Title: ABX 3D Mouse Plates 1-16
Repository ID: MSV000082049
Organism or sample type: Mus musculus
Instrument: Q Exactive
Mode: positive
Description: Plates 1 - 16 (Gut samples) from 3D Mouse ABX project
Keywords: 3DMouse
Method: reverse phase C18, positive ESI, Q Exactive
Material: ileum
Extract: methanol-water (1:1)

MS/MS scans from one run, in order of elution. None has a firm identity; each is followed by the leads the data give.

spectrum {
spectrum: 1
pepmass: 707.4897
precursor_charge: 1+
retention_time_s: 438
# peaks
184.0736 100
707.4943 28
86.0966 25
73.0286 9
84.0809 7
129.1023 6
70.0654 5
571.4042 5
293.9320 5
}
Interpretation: By mass alone: 129.1023 C6H13N2O+, 86.0966 C5H12N+, 84.0809 C5H10N+, 73.0286 C3H5O2+, 70.0654 C4H8N+. No confident formula. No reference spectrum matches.

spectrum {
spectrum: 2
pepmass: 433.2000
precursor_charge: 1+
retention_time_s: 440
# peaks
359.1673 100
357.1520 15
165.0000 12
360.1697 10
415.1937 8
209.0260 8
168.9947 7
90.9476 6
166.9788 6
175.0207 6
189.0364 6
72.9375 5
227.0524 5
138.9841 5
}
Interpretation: Likely iron adduct ion: FeC18H37N2O6+. (p = 0.57)

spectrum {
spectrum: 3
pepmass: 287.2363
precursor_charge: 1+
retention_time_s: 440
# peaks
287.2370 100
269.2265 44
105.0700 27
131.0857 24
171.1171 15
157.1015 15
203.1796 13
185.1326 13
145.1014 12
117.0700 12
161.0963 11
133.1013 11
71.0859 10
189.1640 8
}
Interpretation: C20H31O+; most likely C20H32O2 as [M+H-H2O]+. No structure assigned. (p = 0.86).
Peak formulas, by exact mass: m/z 287.2370 C20H31O+ (precursor); m/z 269.2265 C20H29+; m/z 203.1796 C15H23+; m/z 189.1640 C14H21+; m/z 185.1326 C14H17+; m/z 171.1171 C13H15+; m/z 161.0963 C11H13O+; m/z 157.1015 C12H13+; m/z 145.1014 C11H13+; m/z 133.1013 C10H13+; m/z 131.0857 C10H11+; m/z 117.0700 C9H9+; m/z 105.0700 C8H9+; m/z 71.0859 C5H11+

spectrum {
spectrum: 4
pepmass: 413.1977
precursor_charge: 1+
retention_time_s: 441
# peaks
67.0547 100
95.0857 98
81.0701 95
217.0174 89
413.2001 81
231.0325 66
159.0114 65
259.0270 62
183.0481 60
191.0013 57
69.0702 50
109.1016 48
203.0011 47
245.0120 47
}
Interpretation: By mass alone: 109.1016 C8H13+, 95.0857 C7H11+, 81.0701 C6H9+, 69.0702 C5H9+, 67.0547 C5H7+. Candidate ion formulas, none certain: C21H33O6S+ (92% of fragment height). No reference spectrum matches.

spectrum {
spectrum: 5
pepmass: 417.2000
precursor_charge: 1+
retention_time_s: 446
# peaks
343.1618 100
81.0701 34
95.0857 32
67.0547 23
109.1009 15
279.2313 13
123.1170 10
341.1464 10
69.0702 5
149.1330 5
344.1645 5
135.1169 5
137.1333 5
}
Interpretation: By mass alone: 123.1170 C9H15+, 109.1009 C8H13+, 95.0857 C7H11+, 81.0701 C6H9+, 69.0702 C5H9+, 67.0547 C5H7+. No confident formula. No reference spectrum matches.

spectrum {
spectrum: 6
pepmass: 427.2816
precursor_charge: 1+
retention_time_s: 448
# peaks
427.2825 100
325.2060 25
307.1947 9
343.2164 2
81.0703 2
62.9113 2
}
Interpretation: The ion is C25H40NaO4+. Another ion of the same compound would help confirm this.

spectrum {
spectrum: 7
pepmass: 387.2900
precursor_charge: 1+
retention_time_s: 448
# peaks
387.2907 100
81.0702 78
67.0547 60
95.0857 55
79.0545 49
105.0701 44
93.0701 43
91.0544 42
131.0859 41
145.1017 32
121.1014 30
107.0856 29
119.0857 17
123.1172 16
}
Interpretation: A weak lead: MG 22:5, C25H40O4, [M+H-H2O]+. (p = 0.59).
Peak formulas, by exact mass: m/z 387.2907 C25H39O3+ (precursor); m/z 145.1017 C11H13+; m/z 131.0859 C10H11+; m/z 123.1172 C9H15+; m/z 121.1014 C9H13+; m/z 119.0857 C9H11+; m/z 107.0856 C8H11+; m/z 105.0701 C8H9+; m/z 95.0857 C7H11+; m/z 93.0701 C7H9+; m/z 91.0544 C7H7+; m/z 81.0702 C6H9+; m/z 79.0545 C6H7+; m/z 67.0547 C5H7+

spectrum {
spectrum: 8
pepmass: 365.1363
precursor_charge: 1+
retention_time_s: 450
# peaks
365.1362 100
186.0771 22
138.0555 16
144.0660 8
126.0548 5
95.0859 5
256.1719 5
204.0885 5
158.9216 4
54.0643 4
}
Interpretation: By mass alone: 144.0660 C6H10NO3+, 138.0555 C7H8NO2+, 126.0548 C6H8NO2+, 95.0859 C7H11+. No confident formula. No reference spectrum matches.
